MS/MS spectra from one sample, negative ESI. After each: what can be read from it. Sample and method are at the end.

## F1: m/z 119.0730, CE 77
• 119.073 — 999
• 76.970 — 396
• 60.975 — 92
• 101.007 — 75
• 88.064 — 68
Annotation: Reads as inorganic or metal-containing ion. (p = 0.80) The spectrum may be mixed. RT 8.5 min.

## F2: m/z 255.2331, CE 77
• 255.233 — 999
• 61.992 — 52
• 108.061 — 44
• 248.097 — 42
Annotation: Ion formula C16H31O2-; adduct and structure open. RT 8.6 min.

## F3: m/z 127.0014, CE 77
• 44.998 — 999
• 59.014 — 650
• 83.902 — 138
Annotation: Probably not a sample metabolite as such: salt cluster ion, C3H4O4Na-. A better scan would help confirm this. (p = 0.95). RT 8.5 min.

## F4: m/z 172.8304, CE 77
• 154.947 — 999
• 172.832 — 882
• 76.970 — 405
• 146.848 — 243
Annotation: Reads as inorganic or metal-containing ion. A better scan would help confirm this. (p = 0.78) The spectrum may be mixed. RT 8.6 min.

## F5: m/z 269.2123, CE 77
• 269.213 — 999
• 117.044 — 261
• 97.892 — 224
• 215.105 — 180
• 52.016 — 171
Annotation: Tentative composition C16H29O3-. RT 8.5 min.

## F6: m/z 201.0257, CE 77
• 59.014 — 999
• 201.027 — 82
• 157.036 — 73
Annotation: Ranked ion formulas (unconfirmed): C5H13O4S2-, score 0.21. RT 8.6 min.

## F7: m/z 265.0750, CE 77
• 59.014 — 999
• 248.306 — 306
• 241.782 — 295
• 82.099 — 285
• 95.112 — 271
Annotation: Tentative composition C10H17O6S-. A better scan would help confirm this. Much of the strong signal is not assigned to this ion. RT 8.5 min.

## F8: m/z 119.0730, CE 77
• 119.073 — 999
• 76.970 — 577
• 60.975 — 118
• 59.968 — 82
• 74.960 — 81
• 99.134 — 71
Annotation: Reads as inorganic or metal-containing ion. A better scan would help confirm this. (p = 0.78) The spectrum may be mixed. RT 8.6 min.

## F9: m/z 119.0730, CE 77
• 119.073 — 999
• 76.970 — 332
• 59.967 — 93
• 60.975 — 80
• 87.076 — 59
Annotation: Reads as inorganic or metal-containing ion. (p = 0.80) The spectrum may be mixed. RT 8.5 min.

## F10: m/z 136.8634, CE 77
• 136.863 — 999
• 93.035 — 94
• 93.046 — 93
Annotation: Reads as inorganic or metal-containing ion. A better scan would help confirm this. (p = 0.78) The spectrum may be mixed. RT 8.5 min.

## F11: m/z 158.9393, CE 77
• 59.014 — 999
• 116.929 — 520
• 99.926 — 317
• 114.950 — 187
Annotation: Reads as inorganic or metal-containing ion. A better scan would help confirm this. (p = 0.78) The spectrum may be mixed. RT 8.6 min.

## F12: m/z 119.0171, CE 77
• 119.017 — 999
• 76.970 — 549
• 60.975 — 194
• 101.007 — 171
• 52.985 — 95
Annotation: Tentative composition C4H7O2S-. Class: Sulfonyls. (p = 0.51) The spectrum may be mixed. RT 8.6 min.
Peak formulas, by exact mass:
  60.975 CHOS- (loss of C3H6O)
  76.970 CHO2S- (loss of C3H6)
  101.007 C4H5OS- (loss of H2O)
  119.017 C4H7O2S- (precursor)

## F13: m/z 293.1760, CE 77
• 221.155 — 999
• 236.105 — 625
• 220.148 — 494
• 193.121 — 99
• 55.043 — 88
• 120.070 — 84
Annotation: Ranked ion formulas (unconfirmed): C17H25O4-, score 0.90. RT 8.7 min.

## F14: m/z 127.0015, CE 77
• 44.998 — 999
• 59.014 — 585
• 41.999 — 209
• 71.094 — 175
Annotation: Probably not a sample metabolite as such: salt cluster ion, C3H4O4Na-. (p = 0.97). RT 8.6 min.

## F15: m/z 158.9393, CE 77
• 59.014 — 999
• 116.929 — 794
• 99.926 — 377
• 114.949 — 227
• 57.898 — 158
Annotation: Reads as inorganic or metal-containing ion. (p = 0.80) The spectrum may be mixed. RT 8.6 min.

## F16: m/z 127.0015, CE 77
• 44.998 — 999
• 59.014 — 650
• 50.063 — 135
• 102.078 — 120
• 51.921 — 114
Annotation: Probably not a sample metabolite as such: salt cluster ion, C3H4O4Na-. A better scan would help confirm this. (p = 0.95). RT 8.5 min.

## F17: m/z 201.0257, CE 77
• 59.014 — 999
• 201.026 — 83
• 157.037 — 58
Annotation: Ranked ion formulas (unconfirmed): C5H13O4S2-, score 0.23. RT 8.6 min.

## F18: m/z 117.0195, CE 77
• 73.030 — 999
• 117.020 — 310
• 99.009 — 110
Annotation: [M-H]- of C4H6O4; best candidate, uncertain: Succinic acid, O=C(O)CCC(=O)O. (p = 0.50). RT 8.5 min.
Peak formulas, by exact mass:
  73.030 C3H5O2- (loss of CO2)
  99.009 C4H3O3- (loss of H2O)
  117.020 C4H5O4- (precursor)
Chance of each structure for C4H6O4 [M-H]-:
  Succinic acid, O=C(O)CCC(=O)O (50%)
  something else (50%)

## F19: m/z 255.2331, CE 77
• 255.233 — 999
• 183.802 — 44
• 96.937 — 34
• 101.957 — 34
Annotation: Ion formula C16H31O2-; adduct and structure open. RT 8.7 min.

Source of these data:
Instrument: Thermo Orbitrap Exploris 240
Preparation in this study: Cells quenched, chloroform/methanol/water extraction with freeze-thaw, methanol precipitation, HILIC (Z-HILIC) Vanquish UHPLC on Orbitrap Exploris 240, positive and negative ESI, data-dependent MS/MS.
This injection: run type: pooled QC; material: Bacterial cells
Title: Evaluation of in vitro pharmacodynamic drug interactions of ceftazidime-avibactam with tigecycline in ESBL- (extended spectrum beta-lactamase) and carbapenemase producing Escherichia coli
